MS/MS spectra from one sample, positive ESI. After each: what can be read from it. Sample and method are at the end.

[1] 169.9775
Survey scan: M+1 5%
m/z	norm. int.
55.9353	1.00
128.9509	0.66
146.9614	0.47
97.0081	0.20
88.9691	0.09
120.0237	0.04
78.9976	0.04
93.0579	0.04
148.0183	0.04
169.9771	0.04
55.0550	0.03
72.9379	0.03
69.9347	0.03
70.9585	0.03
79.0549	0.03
Likely inorganic or metal-containing ion. RT 3.6 min. CE 60.

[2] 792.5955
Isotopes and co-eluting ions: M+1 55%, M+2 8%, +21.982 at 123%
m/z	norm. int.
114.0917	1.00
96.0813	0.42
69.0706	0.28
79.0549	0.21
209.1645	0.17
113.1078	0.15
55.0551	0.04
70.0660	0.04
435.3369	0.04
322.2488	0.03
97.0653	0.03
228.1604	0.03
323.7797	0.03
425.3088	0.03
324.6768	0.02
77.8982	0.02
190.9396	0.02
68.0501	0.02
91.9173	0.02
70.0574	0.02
Tentative composition C42H78N7O7+. RT 3.7 min. CE 60.
Chance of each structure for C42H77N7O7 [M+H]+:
O=C1CCCCCNC(=O)CCCCCNC(=O)CCCCCNC(=O)CCCCCNC(=O)CCCCCNC(=O)CCCCCNC(=O)CCCCCN1 38%
none of these 62%
Fragment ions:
209.1645 = C10H19N5+•
114.0917 = C6H12NO+
113.1078 = C6H13N2+
96.0813 = C6H10N+
79.0549 = C6H7+
70.0660 = C4H8N+
69.0706 = C5H9+
55.0551 = C4H7+

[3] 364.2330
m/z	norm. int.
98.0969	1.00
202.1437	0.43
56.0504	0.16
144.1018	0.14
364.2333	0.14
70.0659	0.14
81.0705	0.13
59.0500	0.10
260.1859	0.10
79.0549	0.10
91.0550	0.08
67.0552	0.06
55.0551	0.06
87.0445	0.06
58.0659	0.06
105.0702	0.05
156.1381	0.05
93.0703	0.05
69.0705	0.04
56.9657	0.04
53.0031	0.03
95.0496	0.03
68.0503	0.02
Likely formula C17H33NO7 ([M+H]+, ion C17H34NO7+). Class: Carboxylic acids and derivatives. RT 3.7 min. CE 60.
Fragment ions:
364.2333 = C17H34NO7+ (precursor)
260.1859 = C13H26NO4+
202.1437 = C10H20NO3+
156.1381 = C9H18NO+
144.1018 = C7H14NO2+
105.0702 = C8H9+
98.0969 = C6H12N+
93.0703 = C7H9+
91.0550 = C7H7+
87.0445 = C4H7O2+
81.0705 = C6H9+
79.0549 = C6H7+
70.0659 = C4H8N+
67.0552 = C5H7+
59.0500 = C3H7O+
58.0659 = C3H8N+
56.0504 = C3H6N+
55.0551 = C4H7+

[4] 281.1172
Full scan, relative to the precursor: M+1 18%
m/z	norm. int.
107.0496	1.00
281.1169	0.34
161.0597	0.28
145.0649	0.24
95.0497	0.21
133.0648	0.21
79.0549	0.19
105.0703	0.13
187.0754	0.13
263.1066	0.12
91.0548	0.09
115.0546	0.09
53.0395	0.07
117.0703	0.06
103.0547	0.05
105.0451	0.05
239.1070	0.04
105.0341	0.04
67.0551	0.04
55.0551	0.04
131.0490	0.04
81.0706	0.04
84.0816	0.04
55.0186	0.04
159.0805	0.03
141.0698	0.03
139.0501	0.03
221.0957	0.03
Likely formula C18H16O3 ([M+H]+, ion C18H17O3+). RT 3.7 min. CE 60.
Fragment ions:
281.1169 = C18H17O3+ (precursor)
239.1070 = C16H15O2+ (loss of C2H2O)
187.0754 = C12H11O2+ (loss of C6H6O)
161.0597 = C10H9O2+
145.0649 = C10H9O+
133.0648 = C9H9O+
131.0490 = C9H7O+
117.0703 = C9H9+
115.0546 = C9H7+
107.0496 = C7H7O+
105.0703 = C8H9+
105.0341 = C7H5O+
103.0547 = C8H7+
95.0497 = C6H7O+
91.0548 = C7H7+
79.0549 = C6H7+
67.0551 = C5H7+
55.0551 = C4H7+
53.0395 = C4H5+

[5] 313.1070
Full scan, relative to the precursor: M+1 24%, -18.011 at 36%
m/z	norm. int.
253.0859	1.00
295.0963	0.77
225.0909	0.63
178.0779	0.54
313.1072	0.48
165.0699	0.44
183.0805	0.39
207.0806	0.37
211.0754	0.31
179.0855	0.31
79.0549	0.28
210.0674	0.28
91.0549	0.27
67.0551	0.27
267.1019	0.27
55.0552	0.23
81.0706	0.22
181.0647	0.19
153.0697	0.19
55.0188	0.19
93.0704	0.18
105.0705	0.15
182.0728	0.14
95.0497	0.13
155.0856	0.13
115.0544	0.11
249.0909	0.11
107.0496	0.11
The ion is C18H17O5+. RT 3.7 min. CE 60.
Fragment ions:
313.1072 = C18H17O5+ (precursor)
267.1019 = C17H15O3+ (loss of CH2O2)
211.0754 = C14H11O2+
207.0806 = C15H11O+
183.0805 = C13H11O+
182.0728 = C13H10O+•
181.0647 = C13H9O+
179.0855 = C14H11+
178.0779 = C14H10+•
165.0699 = C13H9+
155.0856 = C12H11+
153.0697 = C12H9+
115.0544 = C9H7+
107.0496 = C7H7O+
105.0705 = C8H9+
95.0497 = C6H7O+
93.0704 = C7H9+
91.0549 = C7H7+
81.0706 = C6H9+
79.0549 = C6H7+
67.0551 = C5H7+
55.0552 = C4H7+
55.0188 = C3H3O+

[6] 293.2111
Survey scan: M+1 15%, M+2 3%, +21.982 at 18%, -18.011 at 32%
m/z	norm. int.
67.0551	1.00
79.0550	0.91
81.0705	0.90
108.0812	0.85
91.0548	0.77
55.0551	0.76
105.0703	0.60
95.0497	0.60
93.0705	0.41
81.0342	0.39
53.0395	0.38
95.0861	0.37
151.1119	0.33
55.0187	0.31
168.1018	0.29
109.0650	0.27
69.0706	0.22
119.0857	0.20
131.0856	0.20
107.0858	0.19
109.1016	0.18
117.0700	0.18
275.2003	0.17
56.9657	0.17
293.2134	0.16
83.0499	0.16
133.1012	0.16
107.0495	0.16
Low-mass fragments fit 119.0857 C9H11+, 117.0700 C9H9+, 109.1016 C8H13+, 109.0650 C7H9O+, 107.0858 C8H11+, 107.0495 C7H7O+, 105.0703 C8H9+, 95.0861 C7H11+, 95.0497 C6H7O+, 93.0705 C7H9+, 91.0548 C7H7+, 83.0499 C5H7O+, 81.0705 C6H9+, 81.0342 C5H5O+, 79.0550 C6H7+, 69.0706 C5H9+. Possible markers: 91.0548 (benzyl or tropylium). RT 3.8 min. CE 60.

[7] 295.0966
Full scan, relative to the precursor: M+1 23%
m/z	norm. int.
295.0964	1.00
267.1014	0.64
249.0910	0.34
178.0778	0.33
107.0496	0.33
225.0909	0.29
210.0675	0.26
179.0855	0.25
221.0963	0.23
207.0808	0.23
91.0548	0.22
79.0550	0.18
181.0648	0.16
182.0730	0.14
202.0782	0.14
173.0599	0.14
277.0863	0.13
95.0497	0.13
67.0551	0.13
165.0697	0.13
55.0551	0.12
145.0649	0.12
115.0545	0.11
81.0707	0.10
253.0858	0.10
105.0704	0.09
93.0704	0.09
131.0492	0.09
The ion is C18H15O4+. RT 3.8 min. CE 60.
Fragment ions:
295.0964 = C18H15O4+ (precursor)
277.0863 = C18H13O3+ (loss of H2O)
221.0963 = C16H13O+ (loss of C2H2O3)
210.0675 = C14H10O2+•
207.0808 = C15H11O+ (loss of C3H4O3)
202.0782 = C16H10+•
182.0730 = C13H10O+•
181.0648 = C13H9O+
179.0855 = C14H11+
178.0778 = C14H10+•
173.0599 = C11H9O2+
165.0697 = C13H9+
145.0649 = C10H9O+
131.0492 = C9H7O+
115.0545 = C9H7+
107.0496 = C7H7O+
105.0704 = C8H9+
95.0497 = C6H7O+
93.0704 = C7H9+
91.0548 = C7H7+
81.0707 = C6H9+
79.0550 = C6H7+
67.0551 = C5H7+
55.0551 = C4H7+

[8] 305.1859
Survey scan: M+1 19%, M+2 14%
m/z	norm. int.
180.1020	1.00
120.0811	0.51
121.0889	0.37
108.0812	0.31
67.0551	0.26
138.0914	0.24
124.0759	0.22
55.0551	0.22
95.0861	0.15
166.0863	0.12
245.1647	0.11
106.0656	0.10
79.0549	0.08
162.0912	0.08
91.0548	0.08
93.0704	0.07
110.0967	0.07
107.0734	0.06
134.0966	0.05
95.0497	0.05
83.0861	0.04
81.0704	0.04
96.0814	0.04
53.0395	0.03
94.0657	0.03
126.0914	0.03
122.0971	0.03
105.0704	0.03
Tentative composition C17H25N2O3+. RT 3.8 min. CE 60.
Fragment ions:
180.1020 = C10H14NO2+
166.0863 = C9H12NO2+
162.0912 = C10H12NO+
138.0914 = C8H12NO+
134.0966 = C9H12N+
124.0759 = C7H10NO+
121.0889 = C8H11N+•
120.0811 = C8H10N+
110.0967 = C7H12N+
108.0812 = C7H10N+
106.0656 = C7H8N+
95.0861 = C7H11+
95.0497 = C6H7O+
93.0704 = C7H9+
91.0548 = C7H7+
83.0861 = C6H11+
79.0549 = C6H7+
67.0551 = C5H7+
55.0551 = C4H7+

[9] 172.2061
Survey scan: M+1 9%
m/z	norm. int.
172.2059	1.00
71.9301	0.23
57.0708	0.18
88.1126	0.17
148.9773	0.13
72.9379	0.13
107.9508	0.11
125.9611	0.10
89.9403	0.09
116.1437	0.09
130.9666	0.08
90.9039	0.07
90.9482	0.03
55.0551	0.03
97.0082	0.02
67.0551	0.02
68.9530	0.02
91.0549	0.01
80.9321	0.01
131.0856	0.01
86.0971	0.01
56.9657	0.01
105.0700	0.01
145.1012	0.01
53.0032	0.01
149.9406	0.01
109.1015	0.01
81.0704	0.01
Tentative composition C11H26N+. RT 3.8 min. CE 60.

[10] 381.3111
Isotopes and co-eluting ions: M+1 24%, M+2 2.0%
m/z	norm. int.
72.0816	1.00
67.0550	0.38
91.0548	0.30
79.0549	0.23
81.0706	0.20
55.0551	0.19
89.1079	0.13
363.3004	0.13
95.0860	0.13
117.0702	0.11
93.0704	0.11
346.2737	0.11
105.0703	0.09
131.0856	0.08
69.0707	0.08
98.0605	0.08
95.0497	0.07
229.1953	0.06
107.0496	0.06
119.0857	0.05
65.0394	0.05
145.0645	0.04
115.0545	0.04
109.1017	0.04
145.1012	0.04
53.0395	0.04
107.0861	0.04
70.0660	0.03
Likely formula C22H40N2O3 ([M+H]+, ion C22H41N2O3+). RT 3.8 min. CE 60.
Fragment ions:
145.1012 = C11H13+
145.0645 = C10H9O+
131.0856 = C10H11+
119.0857 = C9H11+
117.0702 = C9H9+
115.0545 = C9H7+
109.1017 = C8H13+
107.0496 = C7H7O+
105.0703 = C8H9+
98.0605 = C5H8NO+
95.0860 = C7H11+
95.0497 = C6H7O+
93.0704 = C7H9+
91.0548 = C7H7+
89.1079 = C4H13N2+
81.0706 = C6H9+
79.0549 = C6H7+
72.0816 = C4H10N+
69.0707 = C5H9+
67.0550 = C5H7+
65.0394 = C5H5+
55.0551 = C4H7+

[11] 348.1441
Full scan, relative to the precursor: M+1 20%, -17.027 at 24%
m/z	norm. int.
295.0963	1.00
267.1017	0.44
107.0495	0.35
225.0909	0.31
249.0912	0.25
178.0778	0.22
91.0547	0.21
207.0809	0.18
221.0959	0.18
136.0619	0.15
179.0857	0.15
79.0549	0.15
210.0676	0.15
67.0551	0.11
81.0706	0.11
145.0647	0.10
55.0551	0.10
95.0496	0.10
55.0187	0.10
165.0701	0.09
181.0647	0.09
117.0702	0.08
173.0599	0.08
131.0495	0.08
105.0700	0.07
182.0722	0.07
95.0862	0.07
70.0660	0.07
Likely formula C18H18O6 ([M+NH4]+, ion C18H22NO6+). RT 3.8 min. CE 60.
Chance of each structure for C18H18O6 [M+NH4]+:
2,2-bis[(2-hydroxyphenyl)methyl]butanedioic acid, O=C(O)CC(Cc1ccccc1O)(Cc1ccccc1O)C(=O)O 15%
2,2-bis(2-hydroxyphenyl)hexanedioic acid, O=C(O)CCCC(C(=O)O)(c1ccccc1O)c1ccccc1O 6%
2,2-bis(3-hydroxyphenyl)hexanedioic acid, O=C(O)CCCC(C(=O)O)(c1cccc(O)c1)c1cccc(O)c1 6%
none of these 73%
Fragment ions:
249.0912 = C17H13O2+ (loss of CH9NO4)
210.0676 = C14H10O2+•
207.0809 = C15H11O+
181.0647 = C13H9O+
179.0857 = C14H11+
178.0778 = C14H10+•
173.0599 = C11H9O2+
165.0701 = C13H9+
145.0647 = C10H9O+
131.0495 = C9H7O+
117.0702 = C9H9+
107.0495 = C7H7O+
105.0700 = C8H9+
95.0862 = C7H11+
95.0496 = C6H7O+
91.0547 = C7H7+
81.0706 = C6H9+
79.0549 = C6H7+
67.0551 = C5H7+
55.0551 = C4H7+
55.0187 = C3H3O+

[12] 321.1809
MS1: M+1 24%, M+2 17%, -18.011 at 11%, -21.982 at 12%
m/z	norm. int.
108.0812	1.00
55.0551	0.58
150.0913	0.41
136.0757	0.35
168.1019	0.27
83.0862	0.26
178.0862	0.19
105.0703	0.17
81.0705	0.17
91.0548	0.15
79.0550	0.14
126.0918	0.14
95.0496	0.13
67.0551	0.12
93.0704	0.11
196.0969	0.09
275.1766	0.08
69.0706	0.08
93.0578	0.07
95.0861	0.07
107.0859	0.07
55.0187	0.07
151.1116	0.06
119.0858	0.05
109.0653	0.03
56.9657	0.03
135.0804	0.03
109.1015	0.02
Tentative composition C17H25N2O4+. RT 3.9 min. CE 60.
Fragment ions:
275.1766 = C16H23N2O2+ (loss of CH2O2)
196.0969 = C10H14NO3+
178.0862 = C10H12NO2+
168.1019 = C9H14NO2+
151.1116 = C10H15O+
150.0913 = C9H12NO+
136.0757 = C8H10NO+
126.0918 = C7H12NO+
119.0858 = C9H11+
108.0812 = C7H10N+
107.0859 = C8H11+
105.0703 = C8H9+
95.0861 = C7H11+
95.0496 = C6H7O+
93.0704 = C7H9+
91.0548 = C7H7+
83.0862 = C6H11+
81.0705 = C6H9+
79.0550 = C6H7+
69.0706 = C5H9+
67.0551 = C5H7+
55.0551 = C4H7+
55.0187 = C3H3O+

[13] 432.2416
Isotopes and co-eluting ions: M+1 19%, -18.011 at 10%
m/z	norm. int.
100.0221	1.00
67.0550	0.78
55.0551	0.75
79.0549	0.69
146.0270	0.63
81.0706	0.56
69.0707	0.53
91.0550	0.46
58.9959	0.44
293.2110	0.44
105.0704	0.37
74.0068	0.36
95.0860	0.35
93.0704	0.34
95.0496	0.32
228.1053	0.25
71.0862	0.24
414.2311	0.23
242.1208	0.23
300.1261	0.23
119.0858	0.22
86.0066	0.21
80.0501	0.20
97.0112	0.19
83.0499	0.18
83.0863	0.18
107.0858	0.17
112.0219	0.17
Low-mass fragments fit 119.0858 C9H11+, 107.0858 C8H11+, 105.0704 C8H9+, 95.0860 C7H11+, 95.0496 C6H7O+, 93.0704 C7H9+, 91.0550 C7H7+, 83.0863 C6H11+, 83.0499 C5H7O+, 81.0706 C6H9+, 80.0501 C5H6N+, 79.0549 C6H7+, 71.0862 C5H11+, 67.0550 C5H7+. Possible markers: 91.0550 (benzyl or tropylium). RT 4.0 min. CE 60.

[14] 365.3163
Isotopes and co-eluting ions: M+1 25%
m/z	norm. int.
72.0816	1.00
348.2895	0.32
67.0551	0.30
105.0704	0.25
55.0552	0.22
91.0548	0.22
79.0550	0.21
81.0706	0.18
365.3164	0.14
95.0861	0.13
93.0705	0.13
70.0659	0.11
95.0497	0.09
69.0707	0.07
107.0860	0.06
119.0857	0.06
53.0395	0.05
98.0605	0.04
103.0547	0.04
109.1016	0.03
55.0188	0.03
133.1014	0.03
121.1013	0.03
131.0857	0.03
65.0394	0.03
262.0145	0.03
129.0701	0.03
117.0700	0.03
Tentatively the lipid FA 18:3;O amide of putrescine (C22H40N2O2, [M+H]+). RT 4.1 min. CE 60.
Fragment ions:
365.3164 = C22H41N2O2+ (precursor)
119.0857 = C9H11+
107.0860 = C8H11+
105.0704 = C8H9+
98.0605 = C5H8NO+
95.0861 = C7H11+
95.0497 = C6H7O+
93.0705 = C7H9+
91.0548 = C7H7+
81.0706 = C6H9+
79.0550 = C6H7+
72.0816 = C4H10N+
70.0659 = C4H8N+
69.0707 = C5H9+
67.0551 = C5H7+
55.0552 = C4H7+
53.0395 = C4H5+

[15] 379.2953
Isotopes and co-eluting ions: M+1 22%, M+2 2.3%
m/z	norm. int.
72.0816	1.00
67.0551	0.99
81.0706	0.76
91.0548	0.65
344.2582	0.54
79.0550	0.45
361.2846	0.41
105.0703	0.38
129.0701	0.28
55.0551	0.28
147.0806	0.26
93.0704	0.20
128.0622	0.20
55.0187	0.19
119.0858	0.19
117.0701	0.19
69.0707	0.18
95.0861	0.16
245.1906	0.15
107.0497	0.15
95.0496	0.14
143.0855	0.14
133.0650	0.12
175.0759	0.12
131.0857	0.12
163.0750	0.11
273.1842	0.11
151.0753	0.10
Tentative composition C22H39N2O3+. Another ion of the same compound would help confirm this. RT 4.1 min. CE 60.
Fragment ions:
245.1906 = C17H25O+
175.0759 = C11H11O2+
151.0753 = C9H11O2+
147.0806 = C10H11O+
143.0855 = C11H11+
133.0650 = C9H9O+
131.0857 = C10H11+
129.0701 = C10H9+
128.0622 = C10H8+•
119.0858 = C9H11+
117.0701 = C9H9+
107.0497 = C7H7O+
105.0703 = C8H9+
95.0861 = C7H11+
95.0496 = C6H7O+
93.0704 = C7H9+
91.0548 = C7H7+
81.0706 = C6H9+
79.0550 = C6H7+
72.0816 = C4H10N+
69.0707 = C5H9+
67.0551 = C5H7+
55.0551 = C4H7+
55.0187 = C3H3O+

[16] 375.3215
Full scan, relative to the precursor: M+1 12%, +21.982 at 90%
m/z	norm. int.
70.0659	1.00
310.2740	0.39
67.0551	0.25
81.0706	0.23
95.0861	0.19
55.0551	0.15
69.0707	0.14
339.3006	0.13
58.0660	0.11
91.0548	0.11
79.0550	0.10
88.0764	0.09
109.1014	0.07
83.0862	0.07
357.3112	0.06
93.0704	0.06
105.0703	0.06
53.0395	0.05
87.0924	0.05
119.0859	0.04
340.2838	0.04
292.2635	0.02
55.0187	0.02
Likely formula C20H42N2O4 ([M+H]+, ion C20H43N2O4+). RT 4.2 min. CE 60.
Fragment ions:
119.0859 = C9H11+
109.1014 = C8H13+
105.0703 = C8H9+
95.0861 = C7H11+
93.0704 = C7H9+
91.0548 = C7H7+
88.0764 = C4H10NO+
87.0924 = C4H11N2+
83.0862 = C6H11+
81.0706 = C6H9+
79.0550 = C6H7+
70.0659 = C4H8N+
69.0707 = C5H9+
67.0551 = C5H7+
58.0660 = C3H8N+
55.0551 = C4H7+
53.0395 = C4H5+

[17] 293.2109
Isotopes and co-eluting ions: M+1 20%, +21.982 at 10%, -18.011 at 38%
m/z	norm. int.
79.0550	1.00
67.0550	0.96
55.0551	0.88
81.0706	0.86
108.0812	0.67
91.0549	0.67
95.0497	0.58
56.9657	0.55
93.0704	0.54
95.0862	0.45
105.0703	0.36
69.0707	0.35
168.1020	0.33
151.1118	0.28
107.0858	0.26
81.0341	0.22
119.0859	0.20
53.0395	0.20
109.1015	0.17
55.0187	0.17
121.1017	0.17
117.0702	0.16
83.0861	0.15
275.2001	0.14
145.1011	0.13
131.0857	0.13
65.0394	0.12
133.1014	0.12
Likely formula C18H28O3 ([M+H]+, ion C18H29O3+). RT 4.3 min. CE 60.
Fragment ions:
151.1118 = C10H15O+
145.1011 = C11H13+
133.1014 = C10H13+
131.0857 = C10H11+
121.1017 = C9H13+
119.0859 = C9H11+
117.0702 = C9H9+
109.1015 = C8H13+
107.0858 = C8H11+
105.0703 = C8H9+
95.0862 = C7H11+
95.0497 = C6H7O+
93.0704 = C7H9+
91.0549 = C7H7+
83.0861 = C6H11+
81.0706 = C6H9+
81.0341 = C5H5O+
79.0550 = C6H7+
69.0707 = C5H9+
67.0550 = C5H7+
65.0394 = C5H5+
55.0551 = C4H7+
55.0187 = C3H3O+
53.0395 = C4H5+

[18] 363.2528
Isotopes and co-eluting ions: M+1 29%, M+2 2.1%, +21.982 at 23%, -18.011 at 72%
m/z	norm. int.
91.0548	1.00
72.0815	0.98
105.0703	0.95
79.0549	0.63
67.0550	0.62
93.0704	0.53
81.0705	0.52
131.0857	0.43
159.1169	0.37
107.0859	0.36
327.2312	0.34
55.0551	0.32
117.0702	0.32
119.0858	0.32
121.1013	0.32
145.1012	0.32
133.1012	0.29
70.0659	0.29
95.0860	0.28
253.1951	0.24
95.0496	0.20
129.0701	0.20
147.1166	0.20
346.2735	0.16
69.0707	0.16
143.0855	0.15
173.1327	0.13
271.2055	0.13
Low-mass fragments fit 131.0857 C10H11+, 129.0701 C10H9+, 121.1013 C9H13+, 119.0858 C9H11+, 117.0702 C9H9+, 107.0859 C8H11+, 105.0703 C8H9+, 95.0860 C7H11+, 95.0496 C6H7O+, 93.0704 C7H9+, 91.0548 C7H7+, 81.0705 C6H9+, 79.0549 C6H7+, 72.0815 C4H10N+, 70.0659 C4H8N+, 67.0550 C5H7+. Possible markers: 91.0548 (benzyl or tropylium), 70.0659 (proline immonium). RT 4.3 min. CE 60.

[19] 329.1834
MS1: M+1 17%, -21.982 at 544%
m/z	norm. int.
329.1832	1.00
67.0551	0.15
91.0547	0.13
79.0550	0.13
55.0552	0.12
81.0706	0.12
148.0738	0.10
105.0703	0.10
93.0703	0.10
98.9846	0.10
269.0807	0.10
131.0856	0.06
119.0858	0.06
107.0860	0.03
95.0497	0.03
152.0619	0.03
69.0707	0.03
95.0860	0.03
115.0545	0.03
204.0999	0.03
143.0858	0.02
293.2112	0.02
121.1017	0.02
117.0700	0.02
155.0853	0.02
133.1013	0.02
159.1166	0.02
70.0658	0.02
Low-mass fragments fit 143.0858 C11H11+, 121.1017 C9H13+, 119.0858 C9H11+, 117.0700 C9H9+, 115.0545 C9H7+, 107.0860 C8H11+, 105.0703 C8H9+, 95.0860 C7H11+, 95.0497 C6H7O+, 93.0703 C7H9+, 91.0547 C7H7+, 81.0706 C6H9+, 79.0550 C6H7+, 70.0658 C4H8N+, 69.0707 C5H9+. Possible markers: 91.0547 (benzyl or tropylium). RT 4.3 min. CE 60.

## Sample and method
Species: Rattus norvegicus
MS platform: Thermo Q Exactive Orbitrap
Run details: dose: 0.07875 g/kg body weight; treatment: Rhododendron molle extract; health: CCl4-induced liver fibrosis; material: feces; time: 2 weeks; concentration: 0.07875g/kg (body weight)
Dataset: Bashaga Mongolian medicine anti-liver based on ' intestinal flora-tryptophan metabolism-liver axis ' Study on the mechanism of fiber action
